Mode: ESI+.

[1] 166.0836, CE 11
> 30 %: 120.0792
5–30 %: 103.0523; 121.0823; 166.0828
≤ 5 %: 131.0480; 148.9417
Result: Losses from the precursor: CH2O2 to 120.0792. By mass alone: 120.0792 C8H10N+. Possible markers: 120.0792 (phenylalanine immonium). tR 1.8 min.

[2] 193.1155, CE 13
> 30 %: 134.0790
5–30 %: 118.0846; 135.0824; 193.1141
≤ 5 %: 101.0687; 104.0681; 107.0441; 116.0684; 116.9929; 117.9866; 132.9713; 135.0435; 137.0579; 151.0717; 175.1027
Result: Losses from the precursor: C2H5NO2 to 118.0846. By mass alone: 118.0846 C5H12NO2+. tR 1.9 min.

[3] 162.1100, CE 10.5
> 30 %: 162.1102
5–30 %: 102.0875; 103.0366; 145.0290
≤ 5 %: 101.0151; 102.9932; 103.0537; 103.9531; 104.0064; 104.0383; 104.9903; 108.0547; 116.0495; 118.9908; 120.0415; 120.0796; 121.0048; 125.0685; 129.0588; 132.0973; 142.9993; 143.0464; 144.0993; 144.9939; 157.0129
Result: Losses from the precursor: H2O to 144.0993, C3H9N to 103.0366. tR 1.9 min.

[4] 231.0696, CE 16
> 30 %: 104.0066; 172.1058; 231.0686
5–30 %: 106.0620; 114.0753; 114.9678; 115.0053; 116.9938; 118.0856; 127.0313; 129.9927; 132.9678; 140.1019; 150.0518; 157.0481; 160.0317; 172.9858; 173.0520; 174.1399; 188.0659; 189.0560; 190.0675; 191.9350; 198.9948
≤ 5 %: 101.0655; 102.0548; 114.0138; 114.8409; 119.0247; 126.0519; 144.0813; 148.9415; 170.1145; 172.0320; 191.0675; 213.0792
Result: No confident match or formula. tR 1.9 min.

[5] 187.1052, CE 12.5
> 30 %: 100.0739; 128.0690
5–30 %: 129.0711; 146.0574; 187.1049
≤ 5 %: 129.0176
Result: Tentative composition C8H15N2O3+. The call may need more than this one scan. Estimated probability 0.55. tR 1.9 min.

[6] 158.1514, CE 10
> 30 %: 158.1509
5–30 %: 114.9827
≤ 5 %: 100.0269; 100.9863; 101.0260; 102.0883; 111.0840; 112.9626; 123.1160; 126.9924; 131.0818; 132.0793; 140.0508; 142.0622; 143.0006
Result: Losses from the precursor: C4H8 to 102.0883. tR 2.0 min.

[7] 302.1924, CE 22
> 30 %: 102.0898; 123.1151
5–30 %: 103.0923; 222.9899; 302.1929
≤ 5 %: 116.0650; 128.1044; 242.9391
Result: C15H28NO5+; most likely C15H27NO5 as [M+H]+. No structure assigned. This scan alone may not settle the call. Estimated probability 0.89. tR 2.0 min.
Ranked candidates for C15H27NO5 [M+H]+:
  CC1(C)CC(OC(=O)CCC(=O)O)CC(C)(C)N1CCO (39%)
  CCON1C(C)(C)CC(OC(=O)CCC(=O)O)CC1(C)C (8%)
  CC(O)N1C(C)(C)CC(OC(=O)CCC(=O)O)CC1(C)C (4%)
  not listed (49%)

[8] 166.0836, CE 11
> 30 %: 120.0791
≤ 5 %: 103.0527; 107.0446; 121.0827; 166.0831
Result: Losses from the precursor: CH2O2 to 120.0791. By mass alone: 120.0791 C8H10N+. Possible markers: 120.0791 (phenylalanine immonium). tR 2.0 min.

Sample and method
Sample origin: Homo sapiens
Acquired on: Agilent 6550 QTOF
Material: follicular fluid
Method: RPLC positive mode
Run details: sample source: Follicular fluid; fertility status: Control
Study: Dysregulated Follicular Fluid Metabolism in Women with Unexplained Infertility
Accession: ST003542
